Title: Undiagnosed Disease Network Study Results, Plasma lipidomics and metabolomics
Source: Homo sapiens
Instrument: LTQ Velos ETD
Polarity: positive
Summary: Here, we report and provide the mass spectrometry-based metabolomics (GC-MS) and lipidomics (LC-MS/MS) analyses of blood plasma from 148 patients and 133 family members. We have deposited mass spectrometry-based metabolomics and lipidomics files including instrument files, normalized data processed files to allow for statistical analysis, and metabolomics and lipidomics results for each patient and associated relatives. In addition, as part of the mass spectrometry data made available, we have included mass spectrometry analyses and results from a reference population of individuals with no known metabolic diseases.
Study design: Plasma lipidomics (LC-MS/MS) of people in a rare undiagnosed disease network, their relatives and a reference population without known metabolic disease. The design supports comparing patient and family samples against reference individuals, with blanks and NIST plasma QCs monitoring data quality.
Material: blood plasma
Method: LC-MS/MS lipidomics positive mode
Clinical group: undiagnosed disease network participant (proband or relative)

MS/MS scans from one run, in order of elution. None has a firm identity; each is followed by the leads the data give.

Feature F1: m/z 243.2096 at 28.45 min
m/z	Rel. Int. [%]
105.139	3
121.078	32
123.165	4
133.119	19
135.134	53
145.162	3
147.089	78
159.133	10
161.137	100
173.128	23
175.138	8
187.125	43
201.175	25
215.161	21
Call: Tentative composition C18H27+. A better scan would help confirm this. Some main peaks are unassigned, so the spectrum may be mixed.

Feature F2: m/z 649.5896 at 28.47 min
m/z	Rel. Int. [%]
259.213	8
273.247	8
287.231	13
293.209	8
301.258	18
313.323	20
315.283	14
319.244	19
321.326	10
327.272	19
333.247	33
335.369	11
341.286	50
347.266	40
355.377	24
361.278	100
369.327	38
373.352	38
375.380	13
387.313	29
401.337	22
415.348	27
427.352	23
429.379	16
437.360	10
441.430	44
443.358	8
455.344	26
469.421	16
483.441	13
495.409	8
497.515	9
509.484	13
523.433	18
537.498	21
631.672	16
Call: Tentative composition C45H77O2+. A better scan would help confirm this. Some main peaks are unassigned, so the spectrum may be mixed.

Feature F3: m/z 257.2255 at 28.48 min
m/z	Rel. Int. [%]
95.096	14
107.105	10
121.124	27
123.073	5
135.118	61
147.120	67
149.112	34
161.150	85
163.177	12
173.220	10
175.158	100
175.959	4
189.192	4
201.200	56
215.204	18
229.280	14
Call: Ion formula C19H29+; adduct and structure open. A better scan would help confirm this. Some main peaks are unassigned, so the spectrum may be mixed.

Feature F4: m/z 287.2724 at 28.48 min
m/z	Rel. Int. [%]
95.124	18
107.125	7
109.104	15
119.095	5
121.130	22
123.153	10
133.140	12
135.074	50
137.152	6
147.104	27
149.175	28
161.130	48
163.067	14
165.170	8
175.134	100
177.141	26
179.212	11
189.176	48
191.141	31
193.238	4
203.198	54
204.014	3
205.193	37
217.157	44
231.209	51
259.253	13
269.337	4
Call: Ion formula C21H35+; adduct and structure open. A better scan would help confirm this. Some main peaks are unassigned, so the spectrum may be mixed.

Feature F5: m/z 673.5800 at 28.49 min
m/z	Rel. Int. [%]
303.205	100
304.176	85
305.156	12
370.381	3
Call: Tentative composition C45H76NaO2+. The selected precursor is its M+2 isotope peak.

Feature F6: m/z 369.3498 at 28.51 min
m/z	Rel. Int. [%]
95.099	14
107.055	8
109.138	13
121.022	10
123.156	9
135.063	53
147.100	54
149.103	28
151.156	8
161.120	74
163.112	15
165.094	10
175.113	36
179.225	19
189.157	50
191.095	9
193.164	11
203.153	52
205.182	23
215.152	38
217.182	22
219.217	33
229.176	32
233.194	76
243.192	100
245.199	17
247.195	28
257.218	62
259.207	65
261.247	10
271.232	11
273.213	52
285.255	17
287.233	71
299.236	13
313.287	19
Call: Ion formula C27H45+; adduct and structure open. A better scan would help confirm this. Some main peaks are unassigned, so the spectrum may be mixed.

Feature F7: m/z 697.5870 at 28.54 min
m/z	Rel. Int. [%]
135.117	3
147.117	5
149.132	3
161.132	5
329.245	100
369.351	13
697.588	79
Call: Likely formula C47H78O2 ([M+Na]+, ion C47H78NaO2+).
Peaks: 697.588 C47H78NaO2+ precursor; 369.351 C27H45+; 329.245 C20H34NaO2+; 161.132 C12H17+; 147.117 C11H15+

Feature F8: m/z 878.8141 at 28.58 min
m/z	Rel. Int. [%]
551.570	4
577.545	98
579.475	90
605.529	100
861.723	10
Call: Tentative composition C55H108NO6+. Some main peaks are unassigned, so the spectrum may be mixed.

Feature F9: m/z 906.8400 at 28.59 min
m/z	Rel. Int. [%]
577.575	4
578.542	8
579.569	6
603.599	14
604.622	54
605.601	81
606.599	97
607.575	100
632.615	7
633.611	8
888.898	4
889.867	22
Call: Tentative composition C57H110NO6+. The selected precursor is its M+2 isotope peak.

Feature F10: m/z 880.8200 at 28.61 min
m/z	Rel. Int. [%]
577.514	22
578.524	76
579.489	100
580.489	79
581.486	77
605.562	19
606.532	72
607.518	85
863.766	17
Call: Tentative composition C55H108NO6+. The selected precursor is its M+2 isotope peak.

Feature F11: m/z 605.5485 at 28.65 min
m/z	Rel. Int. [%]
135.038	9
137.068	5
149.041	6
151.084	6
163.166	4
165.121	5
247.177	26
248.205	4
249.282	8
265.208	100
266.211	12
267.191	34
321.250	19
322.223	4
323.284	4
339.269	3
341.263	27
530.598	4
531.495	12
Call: Tentative composition C39H73O4+. A better scan would help confirm this. Some main peaks are unassigned, so the spectrum may be mixed.

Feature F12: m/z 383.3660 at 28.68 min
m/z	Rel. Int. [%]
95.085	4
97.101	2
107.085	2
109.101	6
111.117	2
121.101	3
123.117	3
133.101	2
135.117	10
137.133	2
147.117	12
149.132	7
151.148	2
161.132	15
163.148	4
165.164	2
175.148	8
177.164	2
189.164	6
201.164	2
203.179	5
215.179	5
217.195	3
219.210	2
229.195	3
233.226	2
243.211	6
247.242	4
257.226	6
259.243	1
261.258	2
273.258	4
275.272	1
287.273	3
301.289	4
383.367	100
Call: Ion formula C28H47+; adduct and structure open.
Possible structures (probability): 0.30 Campesterol, CC(C)C(C)CCC(C)C1CCC2C3CC=C4CC(O)CCC4(C)C3CCC12C as [M+H-H2O]+; 0.04 6alpha-hydroxycampestanol, CC(C)C(C)CCC(C)C1CCC2C3CC(O)C4CC(O)CCC4(C)C3CCC12C as [M+H-2H2O]+; 0.66 not listed
Peaks: 383.367 C28H47+ precursor; 301.289 C22H37+ (loss of C6H10); 287.273 C21H35+ (loss of C7H12); 275.272 C20H35+; 273.258 C20H33+; 261.258 C19H33+; 259.243 C19H31+; 257.226 C19H29+; 247.242 C18H31+; 243.211 C18H27+; 233.226 C17H29+; 229.195 C17H25+; 219.210 C16H27+; 217.195 C16H25+; 215.179 C16H23+; 203.179 C15H23+; 201.164 C15H21+; 189.164 C14H21+; 177.164 C13H21+; 175.148 C13H19+; 165.164 C12H21+; 163.148 C12H19+; 161.132 C12H17+; 151.148 C11H19+; 149.132 C11H17+; 147.117 C11H15+; 137.133 C10H17+; 135.117 C10H15+; 133.101 C10H13+; 123.117 C9H15+; 121.101 C9H13+; 111.117 C8H15+; 109.101 C8H13+; 107.085 C8H11+; 97.101 C7H13+; 95.085 C7H11+

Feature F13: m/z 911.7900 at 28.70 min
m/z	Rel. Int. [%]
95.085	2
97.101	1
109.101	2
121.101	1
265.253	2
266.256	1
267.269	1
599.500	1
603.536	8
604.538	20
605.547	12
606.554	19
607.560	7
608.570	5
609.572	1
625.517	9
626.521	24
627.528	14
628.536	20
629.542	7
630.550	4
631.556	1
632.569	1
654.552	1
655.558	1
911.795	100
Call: Tentative composition C57H106NaO6+. The selected precursor is its M+2 isotope peak.

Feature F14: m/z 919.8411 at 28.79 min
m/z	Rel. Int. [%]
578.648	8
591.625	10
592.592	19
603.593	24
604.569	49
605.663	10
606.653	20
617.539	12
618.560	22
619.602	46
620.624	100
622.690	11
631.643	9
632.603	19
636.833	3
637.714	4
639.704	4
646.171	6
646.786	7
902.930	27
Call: Tentative composition C57H111N2O6+. Another ion of the same compound would help confirm this.

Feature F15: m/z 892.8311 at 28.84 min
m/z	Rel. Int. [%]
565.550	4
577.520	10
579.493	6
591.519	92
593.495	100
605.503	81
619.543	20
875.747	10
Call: Tentative composition C56H110NO6+. Some main peaks are unassigned, so the spectrum may be mixed.

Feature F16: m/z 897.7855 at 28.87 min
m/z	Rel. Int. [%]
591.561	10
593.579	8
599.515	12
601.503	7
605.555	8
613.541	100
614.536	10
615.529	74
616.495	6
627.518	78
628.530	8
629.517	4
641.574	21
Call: Likely formula C56H106O6 ([M+Na]+, ion C56H106NaO6+). A better scan would help confirm this.
Peaks: 615.529 C38H72NaO4+; 613.541 C37H73O6+
